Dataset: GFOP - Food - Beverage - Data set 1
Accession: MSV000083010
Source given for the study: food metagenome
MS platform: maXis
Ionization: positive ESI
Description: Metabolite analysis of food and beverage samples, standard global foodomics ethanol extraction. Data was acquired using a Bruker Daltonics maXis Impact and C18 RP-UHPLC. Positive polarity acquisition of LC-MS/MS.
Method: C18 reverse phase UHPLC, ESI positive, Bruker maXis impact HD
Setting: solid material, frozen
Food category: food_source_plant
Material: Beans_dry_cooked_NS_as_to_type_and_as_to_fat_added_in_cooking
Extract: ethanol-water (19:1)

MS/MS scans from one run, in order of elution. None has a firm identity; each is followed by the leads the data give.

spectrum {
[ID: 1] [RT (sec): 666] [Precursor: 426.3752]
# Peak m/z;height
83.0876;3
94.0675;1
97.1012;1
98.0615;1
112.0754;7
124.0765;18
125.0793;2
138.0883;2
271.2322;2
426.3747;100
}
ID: [M+H]+ of C29H47NO; best candidate, uncertain: CCC(C=CC(C)C1CCC2C3CCC4=CC(=NO)CCC4(C)C3CCC12C)C(C)C. Likely class: Steroids and steroid derivatives.
Peaks:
  426.3747 precursor
  124.0765 C7H10NO+
  112.0754 C6H10NO+
  97.1012 C7H13+
Chance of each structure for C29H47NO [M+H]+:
  CCC(C=CC(C)C1CCC2C3CCC4=CC(=NO)CCC4(C)C3CCC12C)C(C)C, p=0.53
  something else, p=0.47

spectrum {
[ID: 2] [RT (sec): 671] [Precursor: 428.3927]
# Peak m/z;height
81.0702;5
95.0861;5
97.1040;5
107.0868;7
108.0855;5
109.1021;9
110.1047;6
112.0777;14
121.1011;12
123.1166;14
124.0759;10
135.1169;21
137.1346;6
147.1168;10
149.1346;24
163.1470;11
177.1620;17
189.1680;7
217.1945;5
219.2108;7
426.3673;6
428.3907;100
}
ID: Low-mass fragments fit 147.1168 C11H15+, 135.1169 C10H15+, 123.1166 C9H15+, 121.1011 C9H13+, 109.1021 C8H13+, 95.0861 C7H11+, 81.0702 C6H9+. No formula scored well. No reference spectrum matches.

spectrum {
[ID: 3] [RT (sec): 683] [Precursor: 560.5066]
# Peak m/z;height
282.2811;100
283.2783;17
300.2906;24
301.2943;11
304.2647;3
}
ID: Ion formula probably C36H66NO3+.
Peaks:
  300.2906 C18H38NO2+
  282.2811 C18H36NO+
Chance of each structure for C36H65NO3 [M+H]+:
  CCC=CCC=CCC=CCCCCCCCC(=O)OCCNC(=O)CCCCCCCCCCCCCCC (in silico), p=0.12
  something else, p=0.88

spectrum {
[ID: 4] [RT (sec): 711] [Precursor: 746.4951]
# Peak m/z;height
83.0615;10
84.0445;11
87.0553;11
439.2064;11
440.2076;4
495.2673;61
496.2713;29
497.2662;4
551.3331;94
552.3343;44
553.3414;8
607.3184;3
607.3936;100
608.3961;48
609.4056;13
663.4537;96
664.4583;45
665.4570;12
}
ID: Low-mass fragments fit 87.0553 C3H7N2O+, 84.0445 C4H6NO+. No formula scored well. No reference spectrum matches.

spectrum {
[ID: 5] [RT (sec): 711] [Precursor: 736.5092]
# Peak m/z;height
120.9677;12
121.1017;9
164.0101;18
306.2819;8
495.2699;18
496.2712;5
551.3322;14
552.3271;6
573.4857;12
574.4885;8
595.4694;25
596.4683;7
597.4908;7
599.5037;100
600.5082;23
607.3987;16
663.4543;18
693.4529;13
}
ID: Ion formula probably C38H75NO10P+. This scan alone may not settle the call.
Peaks:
  607.3987 C31H60O9P+
  596.4683 C31H67NO7P+
  595.4694 C32H68O7P+
  121.1017 C9H13+

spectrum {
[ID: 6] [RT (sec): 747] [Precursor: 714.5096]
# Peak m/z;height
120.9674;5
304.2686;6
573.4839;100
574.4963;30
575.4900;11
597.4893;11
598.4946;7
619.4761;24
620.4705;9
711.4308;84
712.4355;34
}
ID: C39H73NO8P+; most likely C39H72NO8P as [M+H]+. No structure assigned. Likely class: Glycerophospholipids. This scan alone may not settle the call.
Peaks:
  619.4761 C37H66NO4P+•
  574.4963 C33H69NO4P+

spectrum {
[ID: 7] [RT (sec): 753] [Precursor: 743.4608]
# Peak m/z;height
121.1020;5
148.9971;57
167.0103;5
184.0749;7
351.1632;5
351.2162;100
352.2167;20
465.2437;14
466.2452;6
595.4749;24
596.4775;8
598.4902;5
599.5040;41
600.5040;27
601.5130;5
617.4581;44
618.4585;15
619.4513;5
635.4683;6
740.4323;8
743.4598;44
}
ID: C41H69NaO8P+; most likely C41H69O8P as [M+Na]+. No structure assigned. Likely class: Glycerophospholipids.
Peaks:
  743.4598 precursor
  595.4749 C39H63O4+
  465.2437 C25H38O6P+
  148.9971 C2H7NaO4P+
  121.1020 C9H13+
Chance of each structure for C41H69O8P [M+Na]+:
  CCC=CCC=CCC=CCCCCCCCC(=O)OCC(COP(=O)(O)OCC)OC(=O)CCCCCCCC=CCC=CCC=CCC, p=0.30
  CCC=CCC=CCC=CCCCCCCCCCC(=O)OC(COC(=O)CCCCCC=CCC=CCC=CCC)COP(=O)(O)OCC, p=0.13
  something else, p=0.57

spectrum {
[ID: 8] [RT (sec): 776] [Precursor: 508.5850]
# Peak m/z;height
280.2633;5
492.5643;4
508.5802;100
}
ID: Composition C35H74N+; not identified further. This scan alone may not settle the call.

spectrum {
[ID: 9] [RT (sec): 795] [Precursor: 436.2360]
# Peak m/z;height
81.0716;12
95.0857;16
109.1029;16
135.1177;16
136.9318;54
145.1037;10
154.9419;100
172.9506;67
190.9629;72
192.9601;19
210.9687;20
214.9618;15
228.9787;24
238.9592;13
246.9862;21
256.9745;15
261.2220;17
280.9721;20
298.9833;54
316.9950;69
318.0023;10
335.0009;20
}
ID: Low-mass fragments fit 135.1177 C10H15+, 95.0857 C7H11+. No formula scored well. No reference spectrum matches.
